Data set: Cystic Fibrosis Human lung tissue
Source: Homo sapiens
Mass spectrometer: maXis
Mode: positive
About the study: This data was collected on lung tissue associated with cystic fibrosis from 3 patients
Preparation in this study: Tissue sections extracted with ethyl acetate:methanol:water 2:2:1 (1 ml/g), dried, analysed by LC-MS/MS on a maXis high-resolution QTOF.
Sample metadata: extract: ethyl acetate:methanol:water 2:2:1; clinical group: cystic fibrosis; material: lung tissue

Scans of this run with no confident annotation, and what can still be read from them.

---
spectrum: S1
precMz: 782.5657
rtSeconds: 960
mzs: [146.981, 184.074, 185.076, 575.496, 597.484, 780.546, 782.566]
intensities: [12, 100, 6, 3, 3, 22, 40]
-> Tentative composition C44H81NO8P+. Class: Glycerophospholipids.

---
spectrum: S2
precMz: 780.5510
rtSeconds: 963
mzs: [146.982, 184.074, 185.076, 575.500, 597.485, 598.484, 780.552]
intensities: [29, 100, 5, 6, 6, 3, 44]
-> Tentative composition C42H80NNaO8P+.

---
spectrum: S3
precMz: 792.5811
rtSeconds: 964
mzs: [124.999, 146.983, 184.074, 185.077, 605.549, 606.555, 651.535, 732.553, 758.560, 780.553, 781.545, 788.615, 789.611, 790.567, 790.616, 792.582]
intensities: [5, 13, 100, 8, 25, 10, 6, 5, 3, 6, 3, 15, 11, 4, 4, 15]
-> Likely formula C42H82NO10P ([M+H]+, ion C42H83NO10P+). This scan alone may not settle the call.

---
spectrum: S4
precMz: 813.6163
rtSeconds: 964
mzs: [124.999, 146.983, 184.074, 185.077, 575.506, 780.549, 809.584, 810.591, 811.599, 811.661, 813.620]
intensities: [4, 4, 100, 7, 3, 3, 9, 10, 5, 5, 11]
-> Tentative composition C45H86N2O8P+. This scan alone may not settle the call.

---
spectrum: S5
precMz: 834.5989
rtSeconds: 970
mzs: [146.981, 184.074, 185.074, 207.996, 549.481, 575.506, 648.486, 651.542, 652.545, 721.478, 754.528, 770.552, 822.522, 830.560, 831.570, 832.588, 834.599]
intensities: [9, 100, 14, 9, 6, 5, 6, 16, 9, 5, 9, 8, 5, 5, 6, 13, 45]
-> Likely the lipid PC 40:6 (C48H84NO8P, [M+H]+).

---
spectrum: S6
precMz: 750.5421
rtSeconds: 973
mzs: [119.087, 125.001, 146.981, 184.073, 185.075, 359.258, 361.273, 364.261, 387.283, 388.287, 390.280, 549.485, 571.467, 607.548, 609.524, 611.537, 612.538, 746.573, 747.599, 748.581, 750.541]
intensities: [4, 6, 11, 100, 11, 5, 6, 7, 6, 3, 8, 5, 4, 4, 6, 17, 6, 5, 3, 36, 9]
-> Tentative composition C40H81NO7PS+. Class: Glycerophospholipids.

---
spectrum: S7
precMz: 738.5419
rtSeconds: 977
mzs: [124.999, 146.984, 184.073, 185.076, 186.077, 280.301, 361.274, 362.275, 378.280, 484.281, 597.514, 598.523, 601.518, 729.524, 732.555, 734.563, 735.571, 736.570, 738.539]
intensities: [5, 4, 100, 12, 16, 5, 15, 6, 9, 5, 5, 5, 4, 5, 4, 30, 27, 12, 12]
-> Tentative composition C42H77NO7P+.

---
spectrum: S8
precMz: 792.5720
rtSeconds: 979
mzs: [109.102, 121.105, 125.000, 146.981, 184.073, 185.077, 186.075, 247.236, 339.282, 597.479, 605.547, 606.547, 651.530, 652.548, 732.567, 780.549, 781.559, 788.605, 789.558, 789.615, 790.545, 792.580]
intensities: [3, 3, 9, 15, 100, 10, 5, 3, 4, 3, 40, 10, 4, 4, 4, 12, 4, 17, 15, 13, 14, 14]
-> Tentatively the lipid PC 34:1;O2 (C42H82NO10P, [M+H]+). This scan alone may not settle the call.

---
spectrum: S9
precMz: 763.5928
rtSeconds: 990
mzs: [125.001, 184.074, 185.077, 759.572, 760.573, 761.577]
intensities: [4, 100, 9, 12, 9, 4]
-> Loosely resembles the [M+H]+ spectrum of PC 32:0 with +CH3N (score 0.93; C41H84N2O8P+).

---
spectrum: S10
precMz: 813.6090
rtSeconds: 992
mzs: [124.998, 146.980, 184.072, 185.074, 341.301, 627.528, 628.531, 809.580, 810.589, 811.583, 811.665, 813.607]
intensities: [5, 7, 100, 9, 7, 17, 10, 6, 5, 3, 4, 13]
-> Tentative composition C45H86N2O8P+. This scan alone may not settle the call.

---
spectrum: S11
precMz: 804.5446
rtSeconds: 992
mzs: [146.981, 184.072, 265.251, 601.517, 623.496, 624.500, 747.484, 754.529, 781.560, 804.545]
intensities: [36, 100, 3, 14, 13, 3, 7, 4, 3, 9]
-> Likely the lipid PC 38:7 (C46H78NO8P, [M+H]+).

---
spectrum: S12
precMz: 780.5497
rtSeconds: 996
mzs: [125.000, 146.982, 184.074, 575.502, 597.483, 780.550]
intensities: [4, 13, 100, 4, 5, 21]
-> Tentative composition C42H80NNaO8P+.

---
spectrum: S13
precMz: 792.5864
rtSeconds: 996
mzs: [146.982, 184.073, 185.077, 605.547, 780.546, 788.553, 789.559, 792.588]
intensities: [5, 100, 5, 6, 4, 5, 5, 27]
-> Likely the lipid PC O-38:6 (C46H82NO7P, [M+H]+).

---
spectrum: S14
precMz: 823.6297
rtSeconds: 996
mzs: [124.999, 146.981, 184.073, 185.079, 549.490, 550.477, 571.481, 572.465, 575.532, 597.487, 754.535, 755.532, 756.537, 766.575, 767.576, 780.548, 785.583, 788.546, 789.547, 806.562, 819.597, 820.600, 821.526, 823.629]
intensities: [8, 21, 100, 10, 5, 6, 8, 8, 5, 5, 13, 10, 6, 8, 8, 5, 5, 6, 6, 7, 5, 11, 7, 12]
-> Tentatively the lipid SM 42:5;O3 (C47H87N2O7P, [M+H]+).

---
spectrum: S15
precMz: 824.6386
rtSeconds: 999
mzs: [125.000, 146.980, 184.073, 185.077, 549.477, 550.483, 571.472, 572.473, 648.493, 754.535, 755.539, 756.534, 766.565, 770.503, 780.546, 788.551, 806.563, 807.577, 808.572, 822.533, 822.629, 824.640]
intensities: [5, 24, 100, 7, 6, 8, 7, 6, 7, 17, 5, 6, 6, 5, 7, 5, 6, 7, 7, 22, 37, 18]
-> Tentatively the lipid SM 42:5;O3 (C47H87N2O7P, [M+H]+). What was isolated is the M+1 isotope of that ion.

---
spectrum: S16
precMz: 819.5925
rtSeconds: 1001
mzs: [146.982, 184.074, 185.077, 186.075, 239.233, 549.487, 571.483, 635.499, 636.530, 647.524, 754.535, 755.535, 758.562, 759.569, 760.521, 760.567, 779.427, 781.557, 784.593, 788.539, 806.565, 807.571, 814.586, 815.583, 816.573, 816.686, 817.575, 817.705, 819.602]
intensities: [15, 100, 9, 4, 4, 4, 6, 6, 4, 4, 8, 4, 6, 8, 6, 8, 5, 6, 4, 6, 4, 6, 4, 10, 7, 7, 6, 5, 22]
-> Likely the lipid PC 36:2;O2 (C44H84NO10P, [M+H]+). What was isolated is the M+1 isotope of that ion.
